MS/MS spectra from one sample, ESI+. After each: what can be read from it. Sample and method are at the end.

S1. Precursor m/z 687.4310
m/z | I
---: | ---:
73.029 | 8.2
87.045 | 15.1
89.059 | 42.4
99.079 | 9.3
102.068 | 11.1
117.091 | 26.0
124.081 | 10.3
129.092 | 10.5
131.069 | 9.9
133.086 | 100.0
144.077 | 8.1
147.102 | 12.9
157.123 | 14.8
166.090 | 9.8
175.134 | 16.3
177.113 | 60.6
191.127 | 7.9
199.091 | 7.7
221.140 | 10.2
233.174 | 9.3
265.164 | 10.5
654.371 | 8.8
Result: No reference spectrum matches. Formula: undetermined. Small ions: 157.123 C9H17O2+, 147.102 C7H15O3+, 129.092 C7H13O2+, 89.059 C4H9O2+, 87.045 C4H7O2+. Possible markers: 89.059 (polyethylene glycol unit). Eluted at 7.5 min.

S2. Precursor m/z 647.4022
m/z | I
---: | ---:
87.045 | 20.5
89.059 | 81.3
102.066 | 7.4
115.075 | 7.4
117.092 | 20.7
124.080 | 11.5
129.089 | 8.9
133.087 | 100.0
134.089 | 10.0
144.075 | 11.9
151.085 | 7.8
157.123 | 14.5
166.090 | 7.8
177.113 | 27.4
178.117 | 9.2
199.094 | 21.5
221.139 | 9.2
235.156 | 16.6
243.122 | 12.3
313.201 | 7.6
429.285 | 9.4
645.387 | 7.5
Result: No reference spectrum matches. Formula: undetermined. Small ions: 157.123 C9H17O2+, 117.092 C6H13O2+, 89.059 C4H9O2+. Possible markers: 89.059 (polyethylene glycol unit). Eluted at 7.5 min.

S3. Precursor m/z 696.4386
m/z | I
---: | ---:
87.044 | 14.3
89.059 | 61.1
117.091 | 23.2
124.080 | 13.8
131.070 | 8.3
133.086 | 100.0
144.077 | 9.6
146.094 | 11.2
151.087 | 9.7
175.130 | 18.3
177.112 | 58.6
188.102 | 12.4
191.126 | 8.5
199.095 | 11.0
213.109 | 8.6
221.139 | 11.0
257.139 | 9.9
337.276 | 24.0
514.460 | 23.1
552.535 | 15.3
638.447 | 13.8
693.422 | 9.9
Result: Best ion formula, uncertain: C30H66NO16+. Class: Organooxygen compounds. (p = 0.76). Eluted at 7.6 min.
Assigned peaks: 87.044: C4H7O2+; 89.059: C4H9O2+; 117.091: C6H13O2+; 131.070: C6H11O3+; 221.139: C10H21O5+; 257.139: C13H21O5+; 337.276: C24H35N+•

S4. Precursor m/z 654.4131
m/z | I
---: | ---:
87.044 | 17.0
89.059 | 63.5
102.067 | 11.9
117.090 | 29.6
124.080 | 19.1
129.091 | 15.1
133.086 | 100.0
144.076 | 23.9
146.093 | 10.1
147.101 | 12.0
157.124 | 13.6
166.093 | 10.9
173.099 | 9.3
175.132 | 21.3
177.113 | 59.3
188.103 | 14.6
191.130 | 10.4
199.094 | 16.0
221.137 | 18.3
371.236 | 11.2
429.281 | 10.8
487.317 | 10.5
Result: Best ion formula, uncertain: C35H61NO8P+. This ion alone may not settle the call. (p = 0.82). Eluted at 7.6 min.
Assigned peaks: 87.044: C4H7O2+; 117.090: C6H13O2+; 129.091: C7H13O2+; 147.101: C7H15O3+; 175.132: C9H19O3+; 191.130: C12H17NO+•; 371.236: C20H36O4P+; 487.317: C26H48O6P+ (loss of C9H13NO2)

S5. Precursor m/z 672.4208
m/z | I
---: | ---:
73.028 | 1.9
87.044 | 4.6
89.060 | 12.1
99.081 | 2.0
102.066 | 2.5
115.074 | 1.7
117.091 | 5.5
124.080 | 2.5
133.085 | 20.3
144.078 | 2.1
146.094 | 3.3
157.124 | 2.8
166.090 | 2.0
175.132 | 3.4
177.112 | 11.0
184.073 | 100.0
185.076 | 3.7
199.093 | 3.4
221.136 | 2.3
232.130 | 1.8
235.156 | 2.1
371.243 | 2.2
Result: Likely formula C35H62NO9P ([M+H]+, ion C35H63NO9P+). Class: Glycerophospholipids. (p = 0.79). Eluted at 7.6 min.
Assigned peaks: 87.044: C4H7O2+; 117.091: C6H13O2+; 184.073: C5H15NO4P+

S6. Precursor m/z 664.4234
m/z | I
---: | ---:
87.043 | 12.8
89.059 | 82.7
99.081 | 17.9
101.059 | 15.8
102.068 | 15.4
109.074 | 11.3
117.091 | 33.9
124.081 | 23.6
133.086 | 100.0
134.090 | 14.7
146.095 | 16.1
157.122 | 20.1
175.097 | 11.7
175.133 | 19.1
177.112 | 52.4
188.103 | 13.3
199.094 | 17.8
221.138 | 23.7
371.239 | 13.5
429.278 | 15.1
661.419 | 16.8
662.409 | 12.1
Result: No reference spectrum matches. Formula: undetermined. Small ions: 157.122 C9H17O2+, 117.091 C6H13O2+, 89.059 C4H9O2+, 87.043 C4H7O2+. Possible markers: 89.059 (polyethylene glycol unit). Eluted at 7.6 min.

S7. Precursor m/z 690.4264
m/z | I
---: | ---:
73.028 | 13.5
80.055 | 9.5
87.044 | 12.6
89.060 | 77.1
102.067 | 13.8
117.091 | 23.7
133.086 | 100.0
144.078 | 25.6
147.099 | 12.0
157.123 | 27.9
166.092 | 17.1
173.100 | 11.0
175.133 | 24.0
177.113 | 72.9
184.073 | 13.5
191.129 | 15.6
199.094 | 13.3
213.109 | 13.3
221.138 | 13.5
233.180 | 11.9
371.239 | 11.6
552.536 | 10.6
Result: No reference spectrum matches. Formula: undetermined. Small ions: 157.123 C9H17O2+, 89.060 C4H9O2+, 87.044 C4H7O2+, 73.028 C3H5O2+. Possible markers: 89.060 (polyethylene glycol unit). Eluted at 7.7 min.

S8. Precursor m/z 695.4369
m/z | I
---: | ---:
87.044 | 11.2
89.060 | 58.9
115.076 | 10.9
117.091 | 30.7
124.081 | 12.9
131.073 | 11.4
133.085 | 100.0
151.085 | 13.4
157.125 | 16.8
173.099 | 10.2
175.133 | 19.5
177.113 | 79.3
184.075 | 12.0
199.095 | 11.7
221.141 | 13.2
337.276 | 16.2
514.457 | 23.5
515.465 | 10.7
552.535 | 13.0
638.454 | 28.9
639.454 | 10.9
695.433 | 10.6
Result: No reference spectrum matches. Formula: undetermined. Small ions: 117.091 C6H13O2+, 115.076 C6H11O2+, 89.060 C4H9O2+, 87.044 C4H7O2+. Possible markers: 89.060 (polyethylene glycol unit). Eluted at 7.7 min.

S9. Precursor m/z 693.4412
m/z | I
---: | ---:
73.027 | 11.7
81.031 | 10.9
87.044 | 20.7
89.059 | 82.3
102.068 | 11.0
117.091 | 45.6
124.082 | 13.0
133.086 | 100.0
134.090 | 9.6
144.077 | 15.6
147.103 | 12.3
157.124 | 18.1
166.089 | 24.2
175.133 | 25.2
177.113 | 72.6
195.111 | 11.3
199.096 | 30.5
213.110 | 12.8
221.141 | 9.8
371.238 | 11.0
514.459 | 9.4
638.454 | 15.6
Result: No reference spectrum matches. Formula: undetermined. Small ions: 144.077 C5H10N3O2+, 117.091 C6H13O2+, 89.059 C4H9O2+, 87.044 C4H7O2+. Possible markers: 89.059 (polyethylene glycol unit). Eluted at 7.8 min.

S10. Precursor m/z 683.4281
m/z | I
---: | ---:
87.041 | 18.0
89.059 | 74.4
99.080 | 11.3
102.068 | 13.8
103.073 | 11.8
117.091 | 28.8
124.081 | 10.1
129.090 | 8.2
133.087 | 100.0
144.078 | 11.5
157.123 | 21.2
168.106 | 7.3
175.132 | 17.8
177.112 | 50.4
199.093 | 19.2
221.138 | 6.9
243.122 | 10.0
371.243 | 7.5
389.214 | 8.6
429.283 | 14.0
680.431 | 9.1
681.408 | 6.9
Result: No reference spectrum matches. Formula: undetermined. Small ions: 157.123 C9H17O2+, 89.059 C4H9O2+. Possible markers: 89.059 (polyethylene glycol unit). Eluted at 7.8 min.

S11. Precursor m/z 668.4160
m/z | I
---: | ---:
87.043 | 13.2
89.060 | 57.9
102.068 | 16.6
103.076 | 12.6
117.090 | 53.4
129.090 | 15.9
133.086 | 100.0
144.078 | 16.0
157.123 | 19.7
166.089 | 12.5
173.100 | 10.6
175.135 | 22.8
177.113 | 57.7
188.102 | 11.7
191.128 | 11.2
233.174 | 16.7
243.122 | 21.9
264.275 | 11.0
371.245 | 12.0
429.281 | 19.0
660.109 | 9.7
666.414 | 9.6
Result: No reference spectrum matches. Formula: undetermined. Small ions: 103.076 C5H11O2+, 89.060 C4H9O2+. Possible markers: 89.060 (polyethylene glycol unit). Eluted at 8.1 min.

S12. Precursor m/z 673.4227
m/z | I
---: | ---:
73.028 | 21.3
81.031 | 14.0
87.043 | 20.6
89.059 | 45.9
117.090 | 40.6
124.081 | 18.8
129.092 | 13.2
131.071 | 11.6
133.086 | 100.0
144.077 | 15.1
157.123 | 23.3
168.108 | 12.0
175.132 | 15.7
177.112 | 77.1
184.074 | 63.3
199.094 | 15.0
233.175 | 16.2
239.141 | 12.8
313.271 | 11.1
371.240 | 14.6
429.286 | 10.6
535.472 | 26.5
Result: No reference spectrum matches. Formula: undetermined. Small ions: 157.123 C9H17O2+, 131.071 C6H11O3+, 73.028 C3H5O2+. Eluted at 8.2 min.

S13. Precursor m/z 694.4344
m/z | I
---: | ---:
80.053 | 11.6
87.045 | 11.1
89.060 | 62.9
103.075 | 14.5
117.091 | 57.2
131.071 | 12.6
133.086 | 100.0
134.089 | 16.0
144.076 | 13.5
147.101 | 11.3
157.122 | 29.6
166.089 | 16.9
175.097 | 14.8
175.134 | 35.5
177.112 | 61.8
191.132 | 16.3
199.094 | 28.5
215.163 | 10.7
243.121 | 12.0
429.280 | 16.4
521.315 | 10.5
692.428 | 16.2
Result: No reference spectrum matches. Formula: undetermined. Small ions: 157.122 C9H17O2+, 144.076 C5H10N3O2+, 131.071 C6H11O3+, 89.060 C4H9O2+. Possible markers: 89.060 (polyethylene glycol unit). Eluted at 8.2 min.

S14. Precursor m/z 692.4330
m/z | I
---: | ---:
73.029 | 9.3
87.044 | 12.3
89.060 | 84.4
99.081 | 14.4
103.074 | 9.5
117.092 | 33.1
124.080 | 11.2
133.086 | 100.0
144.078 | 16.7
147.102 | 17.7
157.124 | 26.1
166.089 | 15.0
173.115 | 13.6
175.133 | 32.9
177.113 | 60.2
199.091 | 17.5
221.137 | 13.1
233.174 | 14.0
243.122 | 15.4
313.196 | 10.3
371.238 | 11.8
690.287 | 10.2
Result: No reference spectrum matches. Formula: undetermined. Small ions: 147.102 C7H15O3+, 117.092 C6H13O2+, 99.081 C6H11O+, 89.060 C4H9O2+, 87.044 C4H7O2+, 73.029 C3H5O2+. Possible markers: 89.060 (polyethylene glycol unit). Eluted at 8.2 min.

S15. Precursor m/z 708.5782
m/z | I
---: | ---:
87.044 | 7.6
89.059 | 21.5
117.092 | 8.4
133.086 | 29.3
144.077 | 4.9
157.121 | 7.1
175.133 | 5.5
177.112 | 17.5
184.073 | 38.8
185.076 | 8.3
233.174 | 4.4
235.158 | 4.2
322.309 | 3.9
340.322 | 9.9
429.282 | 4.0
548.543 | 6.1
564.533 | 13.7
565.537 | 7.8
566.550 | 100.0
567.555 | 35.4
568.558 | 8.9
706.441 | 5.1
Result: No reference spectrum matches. Formula: undetermined. Small ions: 89.059 C4H9O2+, 87.044 C4H7O2+. Possible markers: 89.059 (polyethylene glycol unit). Eluted at 8.2 min.

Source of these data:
Species: Homo sapiens
MS platform: maXis
Study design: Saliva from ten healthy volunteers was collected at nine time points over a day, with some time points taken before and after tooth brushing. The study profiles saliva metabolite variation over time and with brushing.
Material: saliva
Treatment: after tooth brushing
Time: time point 2
Extract: methanol
Title: SEED - Saliva Metabolomics
Accession: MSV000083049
